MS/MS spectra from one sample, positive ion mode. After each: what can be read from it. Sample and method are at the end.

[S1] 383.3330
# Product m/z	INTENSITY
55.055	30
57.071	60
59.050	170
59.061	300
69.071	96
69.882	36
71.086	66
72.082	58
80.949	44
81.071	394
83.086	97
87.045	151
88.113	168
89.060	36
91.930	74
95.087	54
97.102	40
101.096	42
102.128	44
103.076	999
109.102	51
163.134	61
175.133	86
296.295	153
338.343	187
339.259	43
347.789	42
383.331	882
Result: Ion formula probably C27H43O+. The call may need more than this one scan. Much of the strong signal is not assigned to this ion. It comes off at 6.0 min.

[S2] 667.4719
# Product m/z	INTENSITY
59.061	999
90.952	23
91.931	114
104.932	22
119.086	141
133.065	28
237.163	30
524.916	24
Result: Fragments with one fitting formula: 119.086 C9H11+, 59.061 C2H7N2+. No confident formula. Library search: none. It comes off at 6.1 min.

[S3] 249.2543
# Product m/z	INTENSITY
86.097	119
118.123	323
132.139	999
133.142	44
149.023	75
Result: Fragments with one fitting formula: 132.139 C7H18NO+, 118.123 C6H16NO+. No confident formula. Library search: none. It comes off at 6.0 min.

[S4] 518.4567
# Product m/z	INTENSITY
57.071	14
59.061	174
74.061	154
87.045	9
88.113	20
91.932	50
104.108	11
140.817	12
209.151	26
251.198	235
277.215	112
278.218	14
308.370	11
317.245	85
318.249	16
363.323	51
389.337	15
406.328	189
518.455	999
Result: Fragments with one fitting formula: 88.113 C5H14N+, 74.061 C3H8NO+, 59.061 C2H7N2+, 57.071 C4H9+. No confident formula. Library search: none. It comes off at 6.2 min.

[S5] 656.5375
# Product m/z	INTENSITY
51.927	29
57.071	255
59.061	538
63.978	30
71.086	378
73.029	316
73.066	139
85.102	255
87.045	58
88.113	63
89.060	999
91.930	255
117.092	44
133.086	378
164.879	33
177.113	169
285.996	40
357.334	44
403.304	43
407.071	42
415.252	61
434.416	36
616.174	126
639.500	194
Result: Fragments with one fitting formula: 89.060 C4H9O2+, 88.113 C5H14N+, 87.045 C4H7O2+, 85.102 C6H13+, 73.029 C3H5O2+, 71.086 C5H11+, 59.061 C2H7N2+, 57.071 C4H9+. No confident formula. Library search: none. It comes off at 6.0 min.

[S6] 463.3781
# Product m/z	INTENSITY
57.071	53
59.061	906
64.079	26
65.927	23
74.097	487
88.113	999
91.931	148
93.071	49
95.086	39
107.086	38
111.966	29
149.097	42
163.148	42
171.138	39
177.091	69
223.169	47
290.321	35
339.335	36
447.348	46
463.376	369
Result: Ion formula probably C27H52NaO4+. This ion alone may not settle the call. Much of the strong signal is not assigned to this ion. It comes off at 6.0 min.

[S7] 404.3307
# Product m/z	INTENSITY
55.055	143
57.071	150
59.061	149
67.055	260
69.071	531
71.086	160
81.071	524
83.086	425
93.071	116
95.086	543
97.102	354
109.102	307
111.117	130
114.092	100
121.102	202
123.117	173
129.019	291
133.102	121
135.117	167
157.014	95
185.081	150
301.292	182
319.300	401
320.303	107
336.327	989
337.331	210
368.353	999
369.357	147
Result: Ion formula probably C23H47ClNO2+. (p = 0.52). It comes off at 6.2 min.
Peak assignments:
  m/z 368.353 C23H46NO2+ loss of HCl
  m/z 336.327 C22H42NO+ loss of CH5ClO
  m/z 135.117 C10H15+
  m/z 133.102 C10H13+
  m/z 123.117 C9H15+
  m/z 121.102 C9H13+
  m/z 114.092 C6H12NO+
  m/z 111.117 C8H15+
  m/z 109.102 C8H13+
  m/z 97.102 C7H13+
  m/z 95.086 C7H11+
  m/z 93.071 C7H9+
  m/z 83.086 C6H11+
  m/z 81.071 C6H9+
  m/z 71.086 C5H11+
  m/z 69.071 C5H9+
  m/z 67.055 C5H7+
  m/z 57.071 C4H9+
  m/z 55.055 C4H7+

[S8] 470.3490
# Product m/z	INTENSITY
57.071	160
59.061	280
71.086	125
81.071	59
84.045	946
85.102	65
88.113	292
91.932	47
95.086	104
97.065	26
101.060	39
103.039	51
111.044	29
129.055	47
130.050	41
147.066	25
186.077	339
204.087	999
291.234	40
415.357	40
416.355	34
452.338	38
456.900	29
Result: [M+H]+ of C26H47NO6; probably CCCCCCCCCCCCCCCCCC(=O)OCC(O)COC(=O)C1CCC(=O)N1 or a near isomer. (p = 0.75). It comes off at 6.2 min.
Peak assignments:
  m/z 291.234 C19H31O2+ loss of C7H17NO4
  m/z 204.087 C8H14NO5+
  m/z 186.077 C8H12NO4+
  m/z 130.050 C5H8NO3+
  m/z 129.055 C6H9O3+
  m/z 103.039 C4H7O3+
  m/z 95.086 C7H11+
  m/z 88.113 C5H14N+
  m/z 85.102 C6H13+
  m/z 84.045 C4H6NO+
  m/z 81.071 C6H9+
  m/z 71.086 C5H11+
  m/z 57.071 C4H9+
Possible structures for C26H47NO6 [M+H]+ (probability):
  CCCCCCCCCCCCCCCCCC(=O)OCC(O)COC(=O)C1CCC(=O)N1, p=0.75
  none of these, p=0.25

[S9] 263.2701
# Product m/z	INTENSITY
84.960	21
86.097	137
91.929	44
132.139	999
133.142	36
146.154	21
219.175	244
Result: Ion formula probably C14H35N2O2+. (p = 0.78). It comes off at 6.1 min.
Peak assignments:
  m/z 132.139 C7H18NO+ loss of C7H17NO
  m/z 86.097 C5H12N+ loss of C9H23NO2

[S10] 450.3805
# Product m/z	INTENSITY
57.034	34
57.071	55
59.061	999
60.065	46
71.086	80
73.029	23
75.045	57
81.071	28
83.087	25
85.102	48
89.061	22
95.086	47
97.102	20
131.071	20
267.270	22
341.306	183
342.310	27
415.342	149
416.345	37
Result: Ion formula probably C24H52NO6+. Much of the strong signal is not assigned to this ion. It comes off at 6.1 min.

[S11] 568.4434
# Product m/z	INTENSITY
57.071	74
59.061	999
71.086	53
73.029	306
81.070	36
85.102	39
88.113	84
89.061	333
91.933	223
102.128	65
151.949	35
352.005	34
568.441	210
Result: Ion formula probably C29H62NO9+. The call may need more than this one scan. Much of the strong signal is not assigned to this ion. It comes off at 5.9 min.

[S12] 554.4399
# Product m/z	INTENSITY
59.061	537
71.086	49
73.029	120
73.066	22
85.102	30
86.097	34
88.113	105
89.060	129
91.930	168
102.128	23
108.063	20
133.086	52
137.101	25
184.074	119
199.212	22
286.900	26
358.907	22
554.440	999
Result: Fragments with one fitting formula: 89.060 C4H9O2+, 88.113 C5H14N+, 86.097 C5H12N+, 85.102 C6H13+, 73.029 C3H5O2+, 71.086 C5H11+, 59.061 C2H7N2+. No confident formula. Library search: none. It comes off at 5.9 min.

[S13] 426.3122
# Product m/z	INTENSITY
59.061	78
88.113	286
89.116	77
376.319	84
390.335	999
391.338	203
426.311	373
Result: Fragments with one fitting formula: 88.113 C5H14N+, 59.061 C2H7N2+. No confident formula. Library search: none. It comes off at 6.2 min.

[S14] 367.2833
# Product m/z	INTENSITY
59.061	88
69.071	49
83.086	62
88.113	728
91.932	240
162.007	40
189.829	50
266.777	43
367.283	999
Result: Fragments with one fitting formula: 88.113 C5H14N+, 83.086 C6H11+, 69.071 C5H9+, 59.061 C2H7N2+. No confident formula. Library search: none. It comes off at 5.9 min.

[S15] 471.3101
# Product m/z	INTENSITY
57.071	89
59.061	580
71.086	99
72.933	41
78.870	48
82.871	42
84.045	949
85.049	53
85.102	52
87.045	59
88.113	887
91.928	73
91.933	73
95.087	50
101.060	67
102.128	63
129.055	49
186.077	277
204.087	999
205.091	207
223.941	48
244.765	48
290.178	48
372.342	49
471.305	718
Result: Fragments with one fitting formula: 102.128 C6H16N+, 88.113 C5H14N+, 87.045 C4H7O2+, 85.102 C6H13+, 84.045 C4H6NO+, 71.086 C5H11+, 59.061 C2H7N2+, 57.071 C4H9+. No confident formula. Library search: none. It comes off at 6.1 min.

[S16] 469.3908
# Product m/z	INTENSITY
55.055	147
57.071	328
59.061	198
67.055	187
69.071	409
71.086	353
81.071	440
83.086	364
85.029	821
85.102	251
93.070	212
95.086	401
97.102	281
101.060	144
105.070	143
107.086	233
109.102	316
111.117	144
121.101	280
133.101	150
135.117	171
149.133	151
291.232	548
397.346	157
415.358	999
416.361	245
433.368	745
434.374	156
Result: Ion formula probably C28H53O5+. This scan alone may not settle the call. (p = 0.71). It comes off at 6.0 min.
Peak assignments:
  m/z 433.368 C28H49O3+ loss of 2 H2O
  m/z 415.358 C28H47O2+ loss of 3 H2O
  m/z 397.346 C28H45O+ loss of H8O4
  m/z 149.133 C11H17+
  m/z 135.117 C10H15+
  m/z 133.101 C10H13+
  m/z 121.101 C9H13+
  m/z 111.117 C8H15+
  m/z 109.102 C8H13+
  m/z 107.086 C8H11+
  m/z 105.070 C8H9+
  m/z 101.060 C5H9O2+
  m/z 97.102 C7H13+
  m/z 95.086 C7H11+
  m/z 93.070 C7H9+
  m/z 85.102 C6H13+
  m/z 85.029 C4H5O2+
  m/z 83.086 C6H11+
  m/z 81.071 C6H9+
  m/z 71.086 C5H11+
  m/z 69.071 C5H9+
  m/z 67.055 C5H7+
  m/z 57.071 C4H9+
  m/z 55.055 C4H7+

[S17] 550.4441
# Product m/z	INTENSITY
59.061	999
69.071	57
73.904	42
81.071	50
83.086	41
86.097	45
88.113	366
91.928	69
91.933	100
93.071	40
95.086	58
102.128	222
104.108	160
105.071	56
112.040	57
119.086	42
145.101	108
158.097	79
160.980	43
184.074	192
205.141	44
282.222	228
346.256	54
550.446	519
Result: Fragments with one fitting formula: 158.097 C11H12N+, 112.040 C5H6NO2+, 105.071 C8H9+, 104.108 C5H14NO+, 102.128 C6H16N+, 95.086 C7H11+, 88.113 C5H14N+, 81.071 C6H9+, 69.071 C5H9+, 59.061 C2H7N2+. No confident formula. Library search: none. It comes off at 6.0 min.

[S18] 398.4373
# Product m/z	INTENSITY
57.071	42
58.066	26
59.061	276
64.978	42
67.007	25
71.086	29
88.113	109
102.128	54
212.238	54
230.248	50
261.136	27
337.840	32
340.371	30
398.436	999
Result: Fragments with one fitting formula: 102.128 C6H16N+, 88.113 C5H14N+, 71.086 C5H11+, 59.061 C2H7N2+, 58.066 C3H8N+, 57.071 C4H9+. No confident formula. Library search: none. It comes off at 6.0 min.

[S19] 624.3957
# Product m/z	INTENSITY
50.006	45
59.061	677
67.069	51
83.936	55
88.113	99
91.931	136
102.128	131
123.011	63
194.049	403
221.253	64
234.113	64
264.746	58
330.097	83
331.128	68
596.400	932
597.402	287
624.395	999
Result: Fragments with one fitting formula: 102.128 C6H16N+, 88.113 C5H14N+, 59.061 C2H7N2+. No confident formula. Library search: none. It comes off at 6.0 min.

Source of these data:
Organism or sample type: Homo sapiens
Mass spectrometer: Q-Exactive
Preparation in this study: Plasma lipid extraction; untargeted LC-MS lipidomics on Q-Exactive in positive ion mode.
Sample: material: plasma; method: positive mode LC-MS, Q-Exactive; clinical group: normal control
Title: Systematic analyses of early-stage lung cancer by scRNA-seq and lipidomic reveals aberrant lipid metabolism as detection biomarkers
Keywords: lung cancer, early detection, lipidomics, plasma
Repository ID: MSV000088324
